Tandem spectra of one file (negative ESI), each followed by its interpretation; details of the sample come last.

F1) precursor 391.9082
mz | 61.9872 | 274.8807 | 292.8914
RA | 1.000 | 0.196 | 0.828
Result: Reads as inorganic or metal-containing ion. Estimated probability 0.80. RT = 19.2 min CE 30.

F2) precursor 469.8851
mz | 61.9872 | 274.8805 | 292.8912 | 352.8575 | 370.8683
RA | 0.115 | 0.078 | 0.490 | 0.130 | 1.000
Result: Reads as inorganic or metal-containing ion. Estimated probability 0.80. RT = 19.2 min CE 30.

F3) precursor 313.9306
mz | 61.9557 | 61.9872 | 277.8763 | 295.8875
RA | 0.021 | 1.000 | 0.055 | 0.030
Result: Reads as inorganic or metal-containing ion. Estimated probability 0.80. RT = 19.3 min CE 30.

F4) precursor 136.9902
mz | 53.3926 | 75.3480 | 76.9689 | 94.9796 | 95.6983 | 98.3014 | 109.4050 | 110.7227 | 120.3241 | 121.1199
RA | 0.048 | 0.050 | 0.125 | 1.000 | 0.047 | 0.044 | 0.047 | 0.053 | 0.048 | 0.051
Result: Ion formula probably C3H5O4S-. Estimated probability 0.63. RT = 19.2 min CE 30.
Peak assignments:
76.9689 = CHO2S- loss of C2H4O2
94.9796 = CH3O3S- loss of C2H2O

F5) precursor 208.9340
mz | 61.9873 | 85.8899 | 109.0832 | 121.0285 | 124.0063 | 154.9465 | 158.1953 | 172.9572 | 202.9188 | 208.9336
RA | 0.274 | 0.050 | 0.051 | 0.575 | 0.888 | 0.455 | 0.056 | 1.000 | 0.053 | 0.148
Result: Reads as metal adduct ion. Estimated probability 0.69. RT = 19.3 min CE 30.

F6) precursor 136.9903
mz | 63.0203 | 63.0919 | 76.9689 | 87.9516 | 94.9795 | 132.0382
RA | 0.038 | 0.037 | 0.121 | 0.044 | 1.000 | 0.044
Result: Reads as inorganic or metal-containing ion. A better scan would help confirm this. Estimated probability 0.72. RT = 19.2 min CE 30.

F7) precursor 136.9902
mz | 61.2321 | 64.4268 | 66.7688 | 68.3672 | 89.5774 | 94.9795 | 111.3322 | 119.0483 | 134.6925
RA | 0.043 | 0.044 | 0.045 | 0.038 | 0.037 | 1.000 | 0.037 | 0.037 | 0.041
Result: Reads as inorganic or metal-containing ion. A better scan would help confirm this. Estimated probability 0.70. RT = 19.1 min CE 30.

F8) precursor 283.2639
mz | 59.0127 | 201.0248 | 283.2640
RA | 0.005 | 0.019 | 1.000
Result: Ion formula C18H35O2-; adduct and structure open. RT = 19.1 min CE 30.

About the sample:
Organism: Mus musculus
Mass spectrometer: Thermo Q Exactive HF-X Orbitrap
Preparation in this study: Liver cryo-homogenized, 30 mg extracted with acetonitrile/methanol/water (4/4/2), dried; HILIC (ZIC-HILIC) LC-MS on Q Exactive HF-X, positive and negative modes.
Extract: acetonitrile/methanol/water 4/4/2
Method: HILIC negative mode
Material: Liver
Genotype: wild type
Treatment: fed (control)
Title: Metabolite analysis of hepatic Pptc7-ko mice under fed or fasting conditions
